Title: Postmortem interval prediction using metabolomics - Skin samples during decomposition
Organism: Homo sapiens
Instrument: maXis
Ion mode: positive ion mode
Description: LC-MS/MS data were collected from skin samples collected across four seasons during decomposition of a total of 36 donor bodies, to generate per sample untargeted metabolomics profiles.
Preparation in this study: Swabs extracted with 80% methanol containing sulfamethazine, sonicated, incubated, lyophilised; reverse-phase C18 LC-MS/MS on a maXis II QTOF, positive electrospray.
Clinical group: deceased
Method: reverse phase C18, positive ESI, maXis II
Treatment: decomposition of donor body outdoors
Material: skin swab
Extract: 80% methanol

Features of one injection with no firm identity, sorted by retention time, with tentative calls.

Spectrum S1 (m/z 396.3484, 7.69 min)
x=86.096 y=33 (C5H12N+)
x=97.104 y=13
x=131.080 y=9
x=132.101 y=67 (C6H14NO2+)
x=143.067 y=8
x=172.132 y=9 (C9H18NO2+)
x=173.136 y=8
x=196.176 y=9
x=239.230 y=12
x=350.344 y=11 (C23H44NO+)
x=377.288 y=9
x=378.334 y=18 (C24H44NO2+)
x=380.294 y=11
x=396.347 y=100 (C24H46NO3+ (precursor))
Assignment: Tentative composition C24H46NO3+. Class: Carboxylic acids and derivatives. Estimated probability 0.82.
Candidates for C24H47NO4 [M+H-H2O]+, with the chance of each: CCCCCCCCCCCCCCCC(O)CC(=O)NC(CC(C)C)C(=O)O (in silico), p=0.13 | other, p=0.87

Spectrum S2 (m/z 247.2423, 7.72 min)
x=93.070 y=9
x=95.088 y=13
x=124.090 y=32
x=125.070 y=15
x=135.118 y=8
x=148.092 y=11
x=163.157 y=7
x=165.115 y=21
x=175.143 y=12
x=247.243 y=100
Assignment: Tentative composition C18H31+. This scan alone may not settle the call.

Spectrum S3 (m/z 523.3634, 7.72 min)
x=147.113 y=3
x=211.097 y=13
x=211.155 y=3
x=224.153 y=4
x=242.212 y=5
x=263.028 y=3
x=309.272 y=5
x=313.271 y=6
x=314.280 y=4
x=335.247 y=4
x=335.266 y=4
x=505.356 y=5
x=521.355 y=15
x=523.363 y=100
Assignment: Tentative composition C28H52NaO7+. This ion alone may not settle the call.

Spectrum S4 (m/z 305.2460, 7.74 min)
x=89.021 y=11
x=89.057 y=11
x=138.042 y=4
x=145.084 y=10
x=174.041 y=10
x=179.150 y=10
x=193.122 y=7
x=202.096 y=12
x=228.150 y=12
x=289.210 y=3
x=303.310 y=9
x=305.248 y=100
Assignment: The ion is C18H34NaO2+. This ion alone may not settle the call.

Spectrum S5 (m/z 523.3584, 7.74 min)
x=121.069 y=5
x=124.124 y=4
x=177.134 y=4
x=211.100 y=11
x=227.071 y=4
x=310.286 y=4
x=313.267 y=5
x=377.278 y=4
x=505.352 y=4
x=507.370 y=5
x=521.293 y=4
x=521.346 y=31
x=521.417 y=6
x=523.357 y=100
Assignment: The ion is C28H52NaO7+. This ion alone may not settle the call.

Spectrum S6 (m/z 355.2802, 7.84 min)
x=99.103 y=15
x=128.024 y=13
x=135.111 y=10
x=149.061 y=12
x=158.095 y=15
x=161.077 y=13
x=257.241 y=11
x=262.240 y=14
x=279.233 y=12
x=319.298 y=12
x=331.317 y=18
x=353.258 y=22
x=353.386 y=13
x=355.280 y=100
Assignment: Tentative composition C21H39O4+. This scan alone may not settle the call.

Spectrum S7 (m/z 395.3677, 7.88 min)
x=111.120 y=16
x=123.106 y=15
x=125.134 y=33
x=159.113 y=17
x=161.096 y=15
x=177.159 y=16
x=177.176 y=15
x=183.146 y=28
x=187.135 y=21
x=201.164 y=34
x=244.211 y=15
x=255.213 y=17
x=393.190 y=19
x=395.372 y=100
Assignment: Tentative composition C29H47+. This scan alone may not settle the call. Some main peaks are unassigned, so the spectrum may be mixed.

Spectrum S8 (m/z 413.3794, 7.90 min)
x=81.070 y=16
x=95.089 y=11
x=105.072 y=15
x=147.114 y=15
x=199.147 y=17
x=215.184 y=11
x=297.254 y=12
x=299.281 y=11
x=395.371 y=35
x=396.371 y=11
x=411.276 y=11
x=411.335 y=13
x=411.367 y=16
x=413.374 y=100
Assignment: The ion is C29H49O+. This scan alone may not settle the call.

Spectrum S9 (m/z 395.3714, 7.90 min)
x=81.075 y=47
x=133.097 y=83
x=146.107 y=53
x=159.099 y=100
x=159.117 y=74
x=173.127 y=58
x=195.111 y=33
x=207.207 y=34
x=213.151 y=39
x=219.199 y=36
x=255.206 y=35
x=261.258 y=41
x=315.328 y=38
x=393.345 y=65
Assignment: Small ions: 159.117 C12H15+.

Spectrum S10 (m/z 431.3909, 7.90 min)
x=159.121 y=14
x=161.140 y=11
x=187.150 y=23 (C14H19+)
x=205.163 y=11
x=225.166 y=13 (C17H21+)
x=261.255 y=14 (C19H33+)
x=285.220 y=11
x=385.356 y=17
x=395.365 y=20 (C29H47+)
x=396.363 y=11
x=412.349 y=12
x=413.378 y=100 (C29H49O+)
x=414.390 y=33
x=429.388 y=14
Assignment: Tentative composition C29H51O2+. This scan alone may not settle the call. Estimated probability 0.90.

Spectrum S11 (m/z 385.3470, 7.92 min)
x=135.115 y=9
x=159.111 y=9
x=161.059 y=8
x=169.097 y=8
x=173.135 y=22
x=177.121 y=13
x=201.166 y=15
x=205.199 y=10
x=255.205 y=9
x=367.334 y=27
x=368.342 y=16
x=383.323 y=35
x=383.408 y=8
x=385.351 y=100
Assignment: Tentative composition C27H45O+. This scan alone may not settle the call.

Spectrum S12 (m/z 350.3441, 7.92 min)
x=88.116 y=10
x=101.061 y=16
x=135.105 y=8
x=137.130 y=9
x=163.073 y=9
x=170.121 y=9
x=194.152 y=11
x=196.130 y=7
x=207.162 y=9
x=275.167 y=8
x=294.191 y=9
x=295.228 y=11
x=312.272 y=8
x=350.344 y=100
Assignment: Tentative composition C23H44NO+. This scan alone may not settle the call.

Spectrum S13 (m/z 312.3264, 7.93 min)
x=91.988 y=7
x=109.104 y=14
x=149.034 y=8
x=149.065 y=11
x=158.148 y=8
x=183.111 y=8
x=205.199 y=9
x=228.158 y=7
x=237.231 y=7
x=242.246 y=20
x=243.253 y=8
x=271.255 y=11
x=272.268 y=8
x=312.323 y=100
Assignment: Tentative composition C20H42NO+. This scan alone may not settle the call.

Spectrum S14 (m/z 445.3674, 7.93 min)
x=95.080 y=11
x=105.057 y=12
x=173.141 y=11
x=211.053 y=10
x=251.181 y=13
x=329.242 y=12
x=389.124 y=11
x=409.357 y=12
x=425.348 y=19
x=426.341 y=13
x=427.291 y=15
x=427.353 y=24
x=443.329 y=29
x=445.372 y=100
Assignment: Tentative composition C29H49O3+. This scan alone may not settle the call.

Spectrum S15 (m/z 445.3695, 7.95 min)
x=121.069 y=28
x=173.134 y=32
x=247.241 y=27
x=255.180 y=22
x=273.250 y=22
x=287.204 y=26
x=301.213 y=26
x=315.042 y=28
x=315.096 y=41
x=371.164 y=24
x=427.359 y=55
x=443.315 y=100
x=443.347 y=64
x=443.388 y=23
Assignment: Tentative composition C29H49O3+. This scan alone may not settle the call. Some main peaks are unassigned, so the spectrum may be mixed.
